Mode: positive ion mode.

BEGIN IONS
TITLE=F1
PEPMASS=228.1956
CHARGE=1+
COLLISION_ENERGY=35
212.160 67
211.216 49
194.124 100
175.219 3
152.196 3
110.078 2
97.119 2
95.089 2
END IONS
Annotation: Ion formula probably C13H26NO2+. This scan alone may not settle the call. Some main peaks are unassigned, so the spectrum may be mixed. RT 35.7 min.

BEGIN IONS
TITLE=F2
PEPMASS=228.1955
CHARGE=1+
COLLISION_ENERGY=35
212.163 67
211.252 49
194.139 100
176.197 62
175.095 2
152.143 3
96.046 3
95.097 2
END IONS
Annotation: Ion formula probably C13H26NO2+. This scan alone may not settle the call. Some main peaks are unassigned, so the spectrum may be mixed. RT 35.8 min.

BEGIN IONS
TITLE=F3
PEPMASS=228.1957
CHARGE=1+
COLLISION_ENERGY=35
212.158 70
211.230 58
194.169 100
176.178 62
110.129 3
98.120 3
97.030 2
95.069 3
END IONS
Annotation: Ion formula probably C13H26NO2+. This scan alone may not settle the call. Some main peaks are unassigned, so the spectrum may be mixed. RT 35.7 min.

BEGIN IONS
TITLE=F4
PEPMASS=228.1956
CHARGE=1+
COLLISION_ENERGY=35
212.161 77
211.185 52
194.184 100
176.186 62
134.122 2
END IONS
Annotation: Ion formula probably C13H26NO2+. This scan alone may not settle the call. Some main peaks are unassigned, so the spectrum may be mixed. RT 35.6 min.

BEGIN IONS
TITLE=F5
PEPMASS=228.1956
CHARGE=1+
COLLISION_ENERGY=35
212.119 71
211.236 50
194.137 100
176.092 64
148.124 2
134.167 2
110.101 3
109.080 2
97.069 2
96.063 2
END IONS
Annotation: Ion formula probably C13H26NO2+. This scan alone may not settle the call. Some main peaks are unassigned, so the spectrum may be mixed. RT 35.6 min.

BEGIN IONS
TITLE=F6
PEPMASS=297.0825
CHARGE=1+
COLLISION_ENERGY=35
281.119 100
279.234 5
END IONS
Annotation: Reads as siloxane background ion. This scan alone may not settle the call. Confidence 0.93. RT 35.6 min.

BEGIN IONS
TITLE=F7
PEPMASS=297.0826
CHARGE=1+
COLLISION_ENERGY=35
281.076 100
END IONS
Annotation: Reads as siloxane background ion. This scan alone may not settle the call. Confidence 0.93. RT 35.9 min.

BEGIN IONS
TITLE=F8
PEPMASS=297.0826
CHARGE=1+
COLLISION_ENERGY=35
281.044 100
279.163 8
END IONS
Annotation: Reads as siloxane background ion. This scan alone may not settle the call. Confidence 0.93. RT 35.6 min.

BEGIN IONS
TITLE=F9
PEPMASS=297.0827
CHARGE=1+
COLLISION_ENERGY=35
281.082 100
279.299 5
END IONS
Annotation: Reads as siloxane background ion. This scan alone may not settle the call. Confidence 0.93. RT 35.8 min.

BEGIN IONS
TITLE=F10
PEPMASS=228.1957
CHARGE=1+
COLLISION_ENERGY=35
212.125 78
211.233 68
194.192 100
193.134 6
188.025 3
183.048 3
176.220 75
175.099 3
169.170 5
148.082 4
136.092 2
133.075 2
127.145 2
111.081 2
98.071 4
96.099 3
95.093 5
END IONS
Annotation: Ion formula probably C13H26NO2+. Some main peaks are unassigned, so the spectrum may be mixed. RT 35.8 min.

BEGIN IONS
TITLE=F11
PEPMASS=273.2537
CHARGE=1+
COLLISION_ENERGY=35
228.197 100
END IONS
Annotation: Ion formula probably C15H33N2O2+. Confidence 0.54. RT 35.6 min.
Annotated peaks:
  228.197: C13H26NO2+ (loss of C2H7N)

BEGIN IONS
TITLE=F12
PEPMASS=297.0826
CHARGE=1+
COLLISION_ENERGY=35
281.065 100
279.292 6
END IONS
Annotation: Reads as siloxane background ion. This scan alone may not settle the call. Confidence 0.93. RT 35.7 min.

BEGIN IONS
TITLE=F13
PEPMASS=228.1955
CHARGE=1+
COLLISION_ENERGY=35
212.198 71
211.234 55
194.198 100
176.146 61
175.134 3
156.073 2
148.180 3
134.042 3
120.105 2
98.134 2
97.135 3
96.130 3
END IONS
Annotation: Ion formula probably C13H26NO2+. This scan alone may not settle the call. Some main peaks are unassigned, so the spectrum may be mixed. RT 35.5 min.

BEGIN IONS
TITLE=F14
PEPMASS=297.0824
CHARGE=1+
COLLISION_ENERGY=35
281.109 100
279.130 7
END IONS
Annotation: Reads as siloxane background ion. This scan alone may not settle the call. Confidence 0.93. RT 35.5 min.

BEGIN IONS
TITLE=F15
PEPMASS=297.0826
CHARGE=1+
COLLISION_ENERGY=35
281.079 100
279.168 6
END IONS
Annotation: Reads as siloxane background ion. This scan alone may not settle the call. Confidence 0.93. RT 35.7 min.

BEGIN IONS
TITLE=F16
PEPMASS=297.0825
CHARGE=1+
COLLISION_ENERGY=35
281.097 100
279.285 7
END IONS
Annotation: Reads as siloxane background ion. This scan alone may not settle the call. Confidence 0.93. RT 35.7 min.

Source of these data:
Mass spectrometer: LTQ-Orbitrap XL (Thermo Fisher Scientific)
Run details: blank or medium control
Project: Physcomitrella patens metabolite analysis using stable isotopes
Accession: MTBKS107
